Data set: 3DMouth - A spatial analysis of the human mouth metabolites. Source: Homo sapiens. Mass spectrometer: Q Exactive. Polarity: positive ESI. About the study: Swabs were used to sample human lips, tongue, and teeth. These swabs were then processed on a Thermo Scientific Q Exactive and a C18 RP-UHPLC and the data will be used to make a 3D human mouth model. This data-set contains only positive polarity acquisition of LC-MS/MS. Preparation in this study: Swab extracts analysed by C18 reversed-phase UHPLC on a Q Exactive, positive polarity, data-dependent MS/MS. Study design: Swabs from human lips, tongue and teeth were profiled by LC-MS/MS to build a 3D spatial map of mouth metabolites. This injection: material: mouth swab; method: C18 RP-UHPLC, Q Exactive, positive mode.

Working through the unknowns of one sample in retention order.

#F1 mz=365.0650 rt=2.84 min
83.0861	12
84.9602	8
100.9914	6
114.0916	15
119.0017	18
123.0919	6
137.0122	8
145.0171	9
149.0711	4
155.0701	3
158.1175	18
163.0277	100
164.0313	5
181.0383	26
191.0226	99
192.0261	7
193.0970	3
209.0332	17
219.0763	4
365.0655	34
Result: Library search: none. Candidate ion formulas, none certain: C12H17N2O9S+, score 0.15. Small ions: 83.0861 C6H11+.

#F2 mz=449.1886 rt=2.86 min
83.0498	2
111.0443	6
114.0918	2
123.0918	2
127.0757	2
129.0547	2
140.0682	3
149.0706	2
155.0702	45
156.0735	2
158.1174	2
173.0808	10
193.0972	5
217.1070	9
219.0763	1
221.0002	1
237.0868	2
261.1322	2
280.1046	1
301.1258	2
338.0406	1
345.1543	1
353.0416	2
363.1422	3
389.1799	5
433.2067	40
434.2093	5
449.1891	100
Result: Ion C20H30N2NaO8+, likely [M+Na]+ of C20H30N2O8; structure open. Another ion of the same compound would help confirm this. Confidence 0.82.
Assigned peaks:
  449.1891 = C20H30N2NaO8+ precursor
  158.1174 = C8H16NO2+
  140.0682 = C5H11NNaO2+
  123.0918 = C7H11N2+
  114.0918 = C6H12NO+
  111.0443 = C6H7O2+
  83.0498 = C5H7O+

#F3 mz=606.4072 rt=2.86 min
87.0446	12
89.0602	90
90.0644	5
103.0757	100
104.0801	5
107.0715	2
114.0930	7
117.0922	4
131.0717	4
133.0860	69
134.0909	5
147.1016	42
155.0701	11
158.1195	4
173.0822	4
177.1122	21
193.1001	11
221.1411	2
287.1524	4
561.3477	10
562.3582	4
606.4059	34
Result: Ion C27H60NO13+, likely [M+NH4]+ of C27H56O13; structure open. Confidence 0.73.
Structure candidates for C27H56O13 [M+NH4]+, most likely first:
  40% CCOCCOCCOCCOCCOCCOCCOCCOCCOCCOCCOCCOCCOC
  6% CCCOCCOCCOCCOCCOCCOCCOCCOCCOCCOCCOCCOCCO
  54% not listed
Assigned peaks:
  606.4059 = C27H60NO13+ precursor
  561.3477 = C25H53O13+ (C2H7N lost)
  193.1001 = C15H13+
  177.1122 = C8H17O4+
  158.1195 = C8H16NO2+
  147.1016 = C7H15O3+
  133.0860 = C6H13O3+
  131.0717 = C6H11O3+
  103.0757 = C5H11O2+
  89.0602 = C4H9O2+
  87.0446 = C4H7O2+
